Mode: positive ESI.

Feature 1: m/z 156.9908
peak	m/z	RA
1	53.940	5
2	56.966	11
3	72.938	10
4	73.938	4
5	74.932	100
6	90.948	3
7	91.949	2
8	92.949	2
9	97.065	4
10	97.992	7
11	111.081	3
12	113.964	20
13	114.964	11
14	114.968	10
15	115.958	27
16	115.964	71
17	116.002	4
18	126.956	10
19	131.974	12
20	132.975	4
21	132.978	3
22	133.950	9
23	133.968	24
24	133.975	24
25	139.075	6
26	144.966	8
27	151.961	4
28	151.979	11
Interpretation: Reads as inorganic or metal-containing ion. The spectrum may be mixed. Elutes at 208 s. Energy setting: 20.

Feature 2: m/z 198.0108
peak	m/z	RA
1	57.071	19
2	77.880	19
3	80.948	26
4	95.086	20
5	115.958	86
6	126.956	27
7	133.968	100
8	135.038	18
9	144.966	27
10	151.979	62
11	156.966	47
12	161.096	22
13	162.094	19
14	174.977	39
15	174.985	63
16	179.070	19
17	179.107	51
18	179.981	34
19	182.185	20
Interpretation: Reads as inorganic or metal-containing ion. Elutes at 208 s. Energy setting: 20.

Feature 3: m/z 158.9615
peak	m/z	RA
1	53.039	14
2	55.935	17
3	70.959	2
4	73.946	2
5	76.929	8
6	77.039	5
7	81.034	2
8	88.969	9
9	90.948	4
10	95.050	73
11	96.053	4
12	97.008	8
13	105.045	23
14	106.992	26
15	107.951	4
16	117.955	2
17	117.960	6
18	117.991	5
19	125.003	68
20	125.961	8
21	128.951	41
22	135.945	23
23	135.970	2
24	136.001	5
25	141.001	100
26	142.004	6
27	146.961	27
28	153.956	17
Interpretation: Losses from the precursor: CH2O to 128.951. No formula scored well. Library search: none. Elutes at 209 s. Energy setting: 20.

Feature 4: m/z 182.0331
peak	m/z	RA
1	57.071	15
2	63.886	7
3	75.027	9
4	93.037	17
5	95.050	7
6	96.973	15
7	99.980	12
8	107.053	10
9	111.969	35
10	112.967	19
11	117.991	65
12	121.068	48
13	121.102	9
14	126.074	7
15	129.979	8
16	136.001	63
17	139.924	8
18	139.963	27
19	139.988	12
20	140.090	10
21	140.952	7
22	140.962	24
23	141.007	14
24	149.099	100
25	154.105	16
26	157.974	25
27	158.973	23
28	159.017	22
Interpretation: Losses from the precursor: C3H6 to 139.988. No formula scored well. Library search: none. Elutes at 209 s. Energy setting: 20.

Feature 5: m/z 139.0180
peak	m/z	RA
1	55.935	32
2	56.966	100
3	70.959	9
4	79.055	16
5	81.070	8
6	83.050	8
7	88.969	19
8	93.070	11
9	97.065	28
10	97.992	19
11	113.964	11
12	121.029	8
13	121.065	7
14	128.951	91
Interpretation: No formula scored well. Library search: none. Elutes at 209 s. Energy setting: 20.

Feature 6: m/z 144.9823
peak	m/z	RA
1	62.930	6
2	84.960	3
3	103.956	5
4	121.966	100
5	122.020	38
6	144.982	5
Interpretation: Reads as inorganic or metal-containing ion. Elutes at 209 s. Energy setting: 20.

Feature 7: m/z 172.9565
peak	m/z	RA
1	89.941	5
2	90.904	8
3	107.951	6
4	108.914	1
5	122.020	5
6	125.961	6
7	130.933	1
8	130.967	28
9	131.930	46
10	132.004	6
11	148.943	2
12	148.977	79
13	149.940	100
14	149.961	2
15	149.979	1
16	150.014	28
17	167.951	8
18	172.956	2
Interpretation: Reads as inorganic or metal-containing ion. Elutes at 209 s. Energy setting: 20.

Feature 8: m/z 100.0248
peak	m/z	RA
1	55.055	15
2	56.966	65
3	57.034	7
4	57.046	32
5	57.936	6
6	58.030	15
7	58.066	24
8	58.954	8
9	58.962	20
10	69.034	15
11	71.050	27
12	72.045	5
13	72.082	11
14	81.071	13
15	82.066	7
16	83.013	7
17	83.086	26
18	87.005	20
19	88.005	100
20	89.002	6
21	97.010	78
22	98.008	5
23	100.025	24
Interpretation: No formula scored well. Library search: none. The spectrum may be mixed. Elutes at 209 s. Energy setting: 20.

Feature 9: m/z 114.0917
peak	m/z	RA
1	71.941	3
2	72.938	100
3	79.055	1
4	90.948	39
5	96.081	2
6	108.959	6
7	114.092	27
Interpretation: Tentative composition C6H12NO+. Some main peaks are unassigned, so the spectrum may be mixed. The spectrum may be mixed. Elutes at 210 s. Energy setting: 20.

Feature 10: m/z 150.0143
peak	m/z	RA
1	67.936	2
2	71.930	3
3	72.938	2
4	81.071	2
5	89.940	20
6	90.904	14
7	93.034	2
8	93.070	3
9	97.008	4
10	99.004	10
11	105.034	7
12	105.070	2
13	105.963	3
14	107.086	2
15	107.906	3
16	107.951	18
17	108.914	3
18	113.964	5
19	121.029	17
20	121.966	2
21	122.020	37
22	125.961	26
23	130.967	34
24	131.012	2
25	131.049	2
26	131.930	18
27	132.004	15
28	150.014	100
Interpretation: Reads as inorganic or metal-containing ion. Elutes at 210 s. Energy setting: 20.

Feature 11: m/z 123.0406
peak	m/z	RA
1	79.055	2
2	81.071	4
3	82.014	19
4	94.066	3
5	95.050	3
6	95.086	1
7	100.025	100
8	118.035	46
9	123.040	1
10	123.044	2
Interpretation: Likely magnesium adduct ion: MgC4H7N2O+. Elutes at 210 s. Energy setting: 20.

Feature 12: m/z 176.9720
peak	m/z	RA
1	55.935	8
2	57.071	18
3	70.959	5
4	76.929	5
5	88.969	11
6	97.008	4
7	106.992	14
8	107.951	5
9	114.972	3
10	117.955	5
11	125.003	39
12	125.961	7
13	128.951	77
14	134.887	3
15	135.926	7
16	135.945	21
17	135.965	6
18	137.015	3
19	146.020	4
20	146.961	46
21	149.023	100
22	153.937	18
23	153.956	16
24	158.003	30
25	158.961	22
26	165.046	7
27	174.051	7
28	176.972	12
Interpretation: Likely iron adduct ion: FeC3H7NO4+. The spectrum may be mixed. Elutes at 210 s. Energy setting: 20.

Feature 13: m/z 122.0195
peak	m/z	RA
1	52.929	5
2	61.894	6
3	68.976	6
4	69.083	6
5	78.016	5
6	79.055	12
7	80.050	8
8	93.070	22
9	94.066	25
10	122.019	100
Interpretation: No formula scored well. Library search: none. The spectrum may be mixed. Elutes at 210 s. Energy setting: 20.

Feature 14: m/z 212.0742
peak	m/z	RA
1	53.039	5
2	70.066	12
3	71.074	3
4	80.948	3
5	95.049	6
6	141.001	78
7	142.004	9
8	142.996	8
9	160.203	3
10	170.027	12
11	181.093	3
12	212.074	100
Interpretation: [M+H]+ of C10H13NO2S; a weak lead is 1-(benzenesulfonyl)pyrrolidine, O=S(=O)(c1ccccc1)N1CCCC1 or something close to it. Elutes at 210 s. Energy setting: 20.
Possible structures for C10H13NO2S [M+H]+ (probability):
- 43% 1-(benzenesulfonyl)pyrrolidine, O=S(=O)(c1ccccc1)N1CCCC1
- 57% none of these
Assigned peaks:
- 212.074: precursor
- 170.027: C7H8NO2S+ (loss of C3H6)
- 141.001: C6H5O2S+ (loss of C4H9N)
- 95.049: C6H7O+
- 70.066: C4H8N+
- 53.039: C4H5+

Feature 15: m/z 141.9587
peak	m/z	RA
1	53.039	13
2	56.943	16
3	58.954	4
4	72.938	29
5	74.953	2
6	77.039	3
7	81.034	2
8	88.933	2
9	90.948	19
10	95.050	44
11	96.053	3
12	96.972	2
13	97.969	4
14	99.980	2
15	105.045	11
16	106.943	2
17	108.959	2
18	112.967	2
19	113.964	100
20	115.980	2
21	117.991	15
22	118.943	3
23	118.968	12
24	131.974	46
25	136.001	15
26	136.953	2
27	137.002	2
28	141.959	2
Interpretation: Reads as inorganic or metal-containing ion. The spectrum may be mixed. Elutes at 211 s. Energy setting: 20.

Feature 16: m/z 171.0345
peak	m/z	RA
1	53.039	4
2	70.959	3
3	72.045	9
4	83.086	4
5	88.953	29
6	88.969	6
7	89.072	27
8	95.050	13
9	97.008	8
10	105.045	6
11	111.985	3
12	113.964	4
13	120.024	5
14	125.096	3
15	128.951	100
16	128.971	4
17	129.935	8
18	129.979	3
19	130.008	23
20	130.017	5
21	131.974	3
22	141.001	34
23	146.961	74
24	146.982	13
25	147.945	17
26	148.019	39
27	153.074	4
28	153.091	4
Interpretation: No formula scored well. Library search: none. The spectrum may be mixed. Elutes at 211 s. Energy setting: 20.

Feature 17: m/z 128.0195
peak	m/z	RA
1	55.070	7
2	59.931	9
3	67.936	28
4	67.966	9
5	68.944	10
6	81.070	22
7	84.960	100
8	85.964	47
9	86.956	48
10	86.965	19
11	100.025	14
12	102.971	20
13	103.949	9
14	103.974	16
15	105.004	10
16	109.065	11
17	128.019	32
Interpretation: Losses from the precursor: CO to 100.025. No formula scored well. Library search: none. Elutes at 211 s. Energy setting: 20.

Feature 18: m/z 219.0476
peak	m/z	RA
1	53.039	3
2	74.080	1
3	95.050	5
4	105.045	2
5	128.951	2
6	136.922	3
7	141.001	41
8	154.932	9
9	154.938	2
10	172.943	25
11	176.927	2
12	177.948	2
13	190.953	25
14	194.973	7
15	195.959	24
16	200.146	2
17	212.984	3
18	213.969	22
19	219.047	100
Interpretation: Diphenylsulfone, O=S(=O)(c1ccccc1)c1ccccc1; C12H10O2S, [M+H]+. No standard was run. The spectrum may be mixed. Elutes at 212 s. Energy setting: 20.

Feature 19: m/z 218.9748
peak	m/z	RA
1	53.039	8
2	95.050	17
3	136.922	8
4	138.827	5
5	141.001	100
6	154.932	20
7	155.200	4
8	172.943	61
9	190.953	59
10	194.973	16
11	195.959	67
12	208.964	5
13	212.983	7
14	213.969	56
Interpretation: Reads as inorganic or metal-containing ion. The spectrum may be mixed. Elutes at 212 s. Energy setting: 20.

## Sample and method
Instrument: Thermo Q Exactive HF hybrid Orbitrap
Sample metadata: run type: pooled QC; material: Phytoplankton
Data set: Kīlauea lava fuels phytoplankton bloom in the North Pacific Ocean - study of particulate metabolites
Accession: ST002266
